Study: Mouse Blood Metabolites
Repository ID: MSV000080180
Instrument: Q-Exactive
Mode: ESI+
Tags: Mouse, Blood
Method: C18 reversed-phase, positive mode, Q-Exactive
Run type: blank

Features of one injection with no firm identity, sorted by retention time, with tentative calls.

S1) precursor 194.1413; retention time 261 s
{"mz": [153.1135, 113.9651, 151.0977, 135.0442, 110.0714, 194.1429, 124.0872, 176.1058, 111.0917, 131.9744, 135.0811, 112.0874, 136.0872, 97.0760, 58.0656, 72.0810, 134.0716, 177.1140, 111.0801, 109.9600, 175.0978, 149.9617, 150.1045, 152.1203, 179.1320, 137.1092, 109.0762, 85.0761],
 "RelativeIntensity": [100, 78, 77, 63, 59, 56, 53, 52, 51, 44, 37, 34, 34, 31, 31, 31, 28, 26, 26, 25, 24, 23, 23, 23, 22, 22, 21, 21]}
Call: Best ion formula, uncertain: C9H16N5+. Another ion of the same compound would help confirm this.
Fragment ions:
176.1058 = C9H12N4+•
153.1135 = C7H13N4+ (C2H3N lost)
151.0977 = C7H11N4+ (C2H5N lost)
136.0872 = C7H10N3+ (C2H6N2 lost)
134.0716 = C7H8N3+ (C2H8N2 lost)
124.0872 = C6H10N3+ (C3H6N2 lost)
112.0874 = C5H10N3+ (C4H6N2 lost)
111.0917 = C6H11N2+ (C3H5N3 lost)
110.0714 = C5H8N3+ (C4H8N2 lost)
109.0762 = C6H9N2+ (C3H7N3 lost)
97.0760 = C5H9N2+ (C4H7N3 lost)
85.0761 = C4H9N2+
72.0810 = C4H10N+
58.0656 = C3H8N+

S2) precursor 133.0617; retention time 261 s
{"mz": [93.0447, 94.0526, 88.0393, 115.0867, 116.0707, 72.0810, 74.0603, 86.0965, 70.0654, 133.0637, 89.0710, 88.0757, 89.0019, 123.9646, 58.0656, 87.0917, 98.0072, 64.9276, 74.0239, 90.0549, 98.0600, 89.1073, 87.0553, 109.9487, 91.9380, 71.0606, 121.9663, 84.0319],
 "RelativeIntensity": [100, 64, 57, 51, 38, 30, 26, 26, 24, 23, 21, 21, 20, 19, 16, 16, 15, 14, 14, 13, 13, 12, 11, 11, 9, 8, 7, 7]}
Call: Losses from the precursor: HNCO to 90.0549, CO2 to 89.0710, CH3NO to 88.0393, CH2O2 to 87.0553. By mass alone: 93.0447 C5H5N2+, 90.0549 C3H8NO2+, 89.0710 C3H9N2O+, 88.0393 C3H6NO2+, 87.0553 C3H7N2O+, 74.0603 C3H8NO+, 74.0239 C2H4NO2+, 71.0606 C3H7N2+, 70.0654 C4H8N+, 58.0656 C3H8N+.

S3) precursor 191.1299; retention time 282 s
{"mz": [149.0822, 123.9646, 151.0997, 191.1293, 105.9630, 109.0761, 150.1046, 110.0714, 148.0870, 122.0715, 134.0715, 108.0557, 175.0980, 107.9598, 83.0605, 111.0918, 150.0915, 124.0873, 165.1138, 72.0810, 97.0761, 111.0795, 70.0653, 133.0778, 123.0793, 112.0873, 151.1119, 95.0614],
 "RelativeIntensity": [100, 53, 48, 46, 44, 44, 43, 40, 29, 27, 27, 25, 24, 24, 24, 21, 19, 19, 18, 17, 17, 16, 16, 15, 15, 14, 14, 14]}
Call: Best ion formula, uncertain: C10H15N4+. This spectrum alone may not be enough to confirm it.
Fragment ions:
191.1293 = C10H15N4+ precursor
175.0980 = C9H11N4+ (CH4 lost)
165.1138 = C8H13N4+ (C2H2 lost)
149.0822 = C7H9N4+ (C3H6 lost)
148.0870 = C8H10N3+ (C2H5N lost)
134.0715 = C7H8N3+ (C3H7N lost)
124.0873 = C6H10N3+ (C4H5N lost)
123.0793 = C6H9N3+•
122.0715 = C6H8N3+ (C4H7N lost)
112.0873 = C5H10N3+ (C5H5N lost)
111.0918 = C6H11N2+ (C4H4N2 lost)
110.0714 = C5H8N3+ (C5H7N lost)
109.0761 = C6H9N2+ (C4H6N2 lost)
108.0557 = C5H6N3+ (C5H9N lost)
97.0761 = C5H9N2+ (C5H6N2 lost)
95.0614 = C5H7N2+ (C5H8N2 lost)
83.0605 = C4H7N2+
72.0810 = C4H10N+
70.0653 = C4H8N+

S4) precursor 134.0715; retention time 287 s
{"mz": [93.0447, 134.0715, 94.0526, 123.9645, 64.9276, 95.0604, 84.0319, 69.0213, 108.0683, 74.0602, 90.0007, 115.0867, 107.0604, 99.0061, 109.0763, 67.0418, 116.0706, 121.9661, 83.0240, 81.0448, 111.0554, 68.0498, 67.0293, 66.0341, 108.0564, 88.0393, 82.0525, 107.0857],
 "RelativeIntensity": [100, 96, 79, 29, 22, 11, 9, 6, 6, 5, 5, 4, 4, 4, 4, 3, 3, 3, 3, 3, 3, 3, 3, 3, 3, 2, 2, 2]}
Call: Best ion formula, uncertain: C7H8N3+. This spectrum alone may not be enough to confirm it.
Fragment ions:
134.0715 = C7H8N3+ precursor
107.0604 = C6H7N2+ (HCN lost)
95.0604 = C5H7N2+ (C2HN lost)
94.0526 = C5H6N2+•
93.0447 = C5H5N2+ (C2H3N lost)

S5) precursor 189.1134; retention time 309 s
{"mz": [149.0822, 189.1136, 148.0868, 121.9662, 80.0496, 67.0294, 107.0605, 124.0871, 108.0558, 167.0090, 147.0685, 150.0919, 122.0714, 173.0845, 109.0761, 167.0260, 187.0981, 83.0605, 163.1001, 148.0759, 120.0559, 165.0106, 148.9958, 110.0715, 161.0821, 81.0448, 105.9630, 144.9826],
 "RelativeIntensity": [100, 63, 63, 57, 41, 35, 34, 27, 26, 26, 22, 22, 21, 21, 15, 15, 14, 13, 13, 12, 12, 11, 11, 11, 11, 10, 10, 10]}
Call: Best ion formula, uncertain: C10H13N4+.
Fragment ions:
189.1136 = C10H13N4+ precursor
161.0821 = C8H9N4+ (C2H4 lost)
149.0822 = C7H9N4+ (C3H4 lost)
148.0868 = C8H10N3+ (C2H3N lost)
124.0871 = C6H10N3+ (C4H3N lost)
122.0714 = C6H8N3+ (C4H5N lost)
120.0559 = C6H6N3+ (C4H7N lost)
110.0715 = C5H8N3+ (C5H5N lost)
109.0761 = C6H9N2+ (C4H4N2 lost)
108.0558 = C5H6N3+ (C5H7N lost)
107.0605 = C6H7N2+ (C4H6N2 lost)
83.0605 = C4H7N2+
81.0448 = C4H5N2+
80.0496 = C5H6N+
67.0294 = C3H3N2+

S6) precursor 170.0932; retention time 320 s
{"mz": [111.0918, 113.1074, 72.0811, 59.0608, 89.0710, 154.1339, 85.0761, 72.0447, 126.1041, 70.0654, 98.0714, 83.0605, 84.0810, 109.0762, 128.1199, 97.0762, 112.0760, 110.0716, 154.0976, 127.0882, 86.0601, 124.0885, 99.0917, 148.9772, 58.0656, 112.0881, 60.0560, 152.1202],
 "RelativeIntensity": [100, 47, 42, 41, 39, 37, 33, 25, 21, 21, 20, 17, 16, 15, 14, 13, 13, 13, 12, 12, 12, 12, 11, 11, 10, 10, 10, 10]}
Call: C7H12N3O2+; most likely C7H11N3O2 as [M+H]+. No structure assigned.
Fragment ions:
112.0760 = C6H10NO+ (CH2N2O lost)
111.0918 = C6H11N2+ (CHNO2 lost)
110.0716 = C5H8N3+ (C2H4O2 lost)
109.0762 = C6H9N2+ (CH3NO2 lost)
99.0917 = C5H11N2+ (C2HNO2 lost)
98.0714 = C4H8N3+ (C3H4O2 lost)
97.0762 = C5H9N2+ (C2H3NO2 lost)
89.0710 = C3H9N2O+ (C4H3NO lost)
86.0601 = C4H8NO+ (C3H4N2O lost)
85.0761 = C4H9N2+ (C3H3NO2 lost)
84.0810 = C5H10N+ (C2H2N2O2 lost)
83.0605 = C4H7N2+ (C3H5NO2 lost)
72.0811 = C4H10N+ (C3H2N2O2 lost)
72.0447 = C3H6NO+ (C4H6N2O lost)
70.0654 = C4H8N+
59.0608 = C2H7N2+
58.0656 = C3H8N+
Possible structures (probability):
1-Methyl-L-histidine, Cn1cnc(CC(N)C(=O)O)c1 as [M+H]+, p=6%
3-methylhistidine, C[n+]1c[nH]cc1CC(N)C(=O)O as [M+H]+, p=6%
2-(1H-imidazol-5-ylmethylamino)propanoic acid, CC(NCc1cnc[nH]1)C(=O)O as [M+H]+, p=4%
not listed, p=84%

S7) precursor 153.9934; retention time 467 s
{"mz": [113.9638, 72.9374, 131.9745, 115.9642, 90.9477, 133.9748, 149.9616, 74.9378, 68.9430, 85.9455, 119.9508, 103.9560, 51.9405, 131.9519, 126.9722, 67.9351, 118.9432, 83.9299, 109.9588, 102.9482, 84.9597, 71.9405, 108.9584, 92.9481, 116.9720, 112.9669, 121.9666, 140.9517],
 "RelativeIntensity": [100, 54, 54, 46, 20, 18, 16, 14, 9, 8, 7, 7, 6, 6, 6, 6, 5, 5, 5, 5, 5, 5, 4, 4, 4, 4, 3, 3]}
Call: Reads as inorganic or metal-containing ion.

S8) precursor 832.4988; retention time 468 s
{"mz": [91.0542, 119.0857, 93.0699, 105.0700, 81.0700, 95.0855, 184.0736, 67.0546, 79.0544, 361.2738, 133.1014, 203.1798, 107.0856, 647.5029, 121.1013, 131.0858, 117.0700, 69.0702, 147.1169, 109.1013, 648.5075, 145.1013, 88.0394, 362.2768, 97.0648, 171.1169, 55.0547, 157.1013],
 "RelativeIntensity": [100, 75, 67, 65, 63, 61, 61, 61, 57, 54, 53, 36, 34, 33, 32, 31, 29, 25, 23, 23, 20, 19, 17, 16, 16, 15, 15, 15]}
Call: By mass alone: 171.1169 C13H15+, 157.1013 C12H13+, 147.1169 C11H15+, 145.1013 C11H13+, 133.1014 C10H13+, 131.0858 C10H11+, 121.1013 C9H13+, 119.0857 C9H11+, 117.0700 C9H9+, 109.1013 C8H13+, 107.0856 C8H11+, 105.0700 C8H9+, 95.0855 C7H11+, 93.0699 C7H9+, 91.0542 C7H7+, 88.0394 C3H6NO2+, 81.0700 C6H9+, 79.0544 C6H7+, 69.0702 C5H9+, 67.0546 C5H7+, 55.0547 C4H7+.

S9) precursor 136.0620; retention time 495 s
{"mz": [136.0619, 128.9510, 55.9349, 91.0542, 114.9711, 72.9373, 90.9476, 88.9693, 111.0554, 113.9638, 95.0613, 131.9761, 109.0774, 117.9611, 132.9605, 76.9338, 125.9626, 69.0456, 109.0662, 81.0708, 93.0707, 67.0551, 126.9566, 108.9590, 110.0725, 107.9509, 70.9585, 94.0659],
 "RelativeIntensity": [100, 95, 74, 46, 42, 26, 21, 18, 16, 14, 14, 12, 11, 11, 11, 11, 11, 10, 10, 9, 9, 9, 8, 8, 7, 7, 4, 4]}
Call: By mass alone: 91.0542 C7H7+, 69.0456 C3H5N2+, 67.0551 C5H7+.

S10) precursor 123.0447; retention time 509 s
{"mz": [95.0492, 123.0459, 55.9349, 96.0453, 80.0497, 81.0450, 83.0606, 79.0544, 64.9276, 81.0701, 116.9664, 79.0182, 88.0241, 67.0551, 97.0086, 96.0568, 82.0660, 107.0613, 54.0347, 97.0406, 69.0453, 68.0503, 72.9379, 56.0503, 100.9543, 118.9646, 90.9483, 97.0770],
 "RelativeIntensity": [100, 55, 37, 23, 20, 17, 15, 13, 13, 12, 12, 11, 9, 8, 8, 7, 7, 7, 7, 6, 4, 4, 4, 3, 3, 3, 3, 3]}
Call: Best ion formula, uncertain: C7H7O2+. This scan alone may not settle the call.

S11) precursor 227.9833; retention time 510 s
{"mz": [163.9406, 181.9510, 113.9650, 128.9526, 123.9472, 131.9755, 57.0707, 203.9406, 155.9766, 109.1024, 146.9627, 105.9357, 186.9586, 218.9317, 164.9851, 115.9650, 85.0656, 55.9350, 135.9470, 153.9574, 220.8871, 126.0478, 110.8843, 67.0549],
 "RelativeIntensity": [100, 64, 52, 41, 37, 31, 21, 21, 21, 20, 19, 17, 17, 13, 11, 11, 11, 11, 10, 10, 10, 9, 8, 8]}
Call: Reads as inorganic or metal-containing ion. This scan alone may not settle the call.
